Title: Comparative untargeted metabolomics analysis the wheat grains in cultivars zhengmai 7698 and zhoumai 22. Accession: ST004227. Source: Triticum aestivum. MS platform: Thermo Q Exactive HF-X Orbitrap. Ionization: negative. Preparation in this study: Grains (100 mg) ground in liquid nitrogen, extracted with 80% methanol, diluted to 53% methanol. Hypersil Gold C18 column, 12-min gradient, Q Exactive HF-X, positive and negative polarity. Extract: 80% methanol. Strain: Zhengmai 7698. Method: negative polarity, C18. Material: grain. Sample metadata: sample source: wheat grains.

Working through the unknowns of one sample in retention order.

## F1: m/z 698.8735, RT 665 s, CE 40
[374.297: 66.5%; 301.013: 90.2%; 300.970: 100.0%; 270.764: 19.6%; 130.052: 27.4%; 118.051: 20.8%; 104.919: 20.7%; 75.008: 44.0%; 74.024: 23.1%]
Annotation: Unknown.

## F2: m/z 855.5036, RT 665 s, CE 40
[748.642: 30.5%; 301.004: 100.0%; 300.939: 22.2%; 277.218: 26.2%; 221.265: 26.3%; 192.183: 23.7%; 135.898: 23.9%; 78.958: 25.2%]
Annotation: Best ion formula, uncertain: C45H76O13P-. This scan alone may not settle the call. The spectrum may be mixed.

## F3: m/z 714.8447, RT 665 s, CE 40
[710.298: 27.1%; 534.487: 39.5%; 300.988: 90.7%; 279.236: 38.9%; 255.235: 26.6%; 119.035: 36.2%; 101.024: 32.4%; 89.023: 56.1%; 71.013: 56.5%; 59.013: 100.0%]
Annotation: No annotation. The spectrum may be mixed.

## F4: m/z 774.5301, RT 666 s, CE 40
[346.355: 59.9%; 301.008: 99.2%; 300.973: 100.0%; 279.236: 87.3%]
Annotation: Best ion formula, uncertain: C41H77NO10P-.

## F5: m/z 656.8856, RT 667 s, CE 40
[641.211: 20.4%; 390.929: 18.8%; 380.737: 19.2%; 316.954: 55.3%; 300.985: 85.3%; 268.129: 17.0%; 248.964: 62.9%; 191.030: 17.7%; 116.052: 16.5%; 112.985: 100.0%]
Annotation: Likely inorganic or metal-containing ion. (p = 0.80)

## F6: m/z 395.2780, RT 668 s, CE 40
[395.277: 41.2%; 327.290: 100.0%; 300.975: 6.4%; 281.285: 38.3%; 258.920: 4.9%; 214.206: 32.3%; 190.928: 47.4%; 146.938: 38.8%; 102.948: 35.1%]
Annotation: Composition C21H40NaO5-; not identified further. This ion alone may not settle the call. The spectrum may be mixed.

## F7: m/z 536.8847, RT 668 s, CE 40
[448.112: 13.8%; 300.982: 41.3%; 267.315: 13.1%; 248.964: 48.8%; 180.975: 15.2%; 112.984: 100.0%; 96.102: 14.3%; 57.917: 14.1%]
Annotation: Likely inorganic or metal-containing ion. (p = 0.80)

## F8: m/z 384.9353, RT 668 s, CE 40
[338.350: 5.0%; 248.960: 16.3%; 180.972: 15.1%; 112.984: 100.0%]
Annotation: Probably not a sample metabolite as such: salt cluster ion, C6O6F9Na2-. (p = 0.96)

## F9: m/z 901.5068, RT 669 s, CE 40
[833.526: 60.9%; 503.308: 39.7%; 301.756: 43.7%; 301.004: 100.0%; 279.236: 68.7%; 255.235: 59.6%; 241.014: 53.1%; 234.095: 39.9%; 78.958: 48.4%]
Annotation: Composition C44H79NaO15P-; not identified further. This ion alone may not settle the call.

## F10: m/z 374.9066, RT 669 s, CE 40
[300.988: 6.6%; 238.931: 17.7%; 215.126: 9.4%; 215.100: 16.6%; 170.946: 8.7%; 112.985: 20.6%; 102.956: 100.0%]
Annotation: Probably not a sample metabolite as such: salt cluster ion, C5H5O10ClNa5-. This scan alone may not settle the call. (p = 0.95)

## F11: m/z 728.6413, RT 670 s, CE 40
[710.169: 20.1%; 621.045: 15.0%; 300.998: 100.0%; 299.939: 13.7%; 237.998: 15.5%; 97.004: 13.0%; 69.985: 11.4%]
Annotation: Best ion formula, uncertain: C43H86NO7-. Some main peaks are unassigned, so the spectrum may be mixed.

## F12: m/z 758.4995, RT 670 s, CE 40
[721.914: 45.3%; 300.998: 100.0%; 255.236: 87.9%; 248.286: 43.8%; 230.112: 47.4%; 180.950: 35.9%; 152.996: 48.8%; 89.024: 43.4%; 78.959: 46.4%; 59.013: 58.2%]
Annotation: Best ion formula, uncertain: C40H73NO10P-. The spectrum may be mixed.

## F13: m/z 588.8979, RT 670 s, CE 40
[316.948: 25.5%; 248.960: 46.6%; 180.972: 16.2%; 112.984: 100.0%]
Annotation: Likely inorganic or metal-containing ion. (p = 0.80)

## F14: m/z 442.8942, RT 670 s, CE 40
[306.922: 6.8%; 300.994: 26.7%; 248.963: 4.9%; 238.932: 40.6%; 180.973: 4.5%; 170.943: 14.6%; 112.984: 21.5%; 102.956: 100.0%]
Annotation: Likely inorganic or metal-containing ion. (p = 0.80)

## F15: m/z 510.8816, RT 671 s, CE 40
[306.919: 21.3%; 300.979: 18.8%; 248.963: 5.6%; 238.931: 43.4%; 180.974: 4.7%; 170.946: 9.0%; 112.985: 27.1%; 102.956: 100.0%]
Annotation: Likely inorganic or metal-containing ion. (p = 0.80)
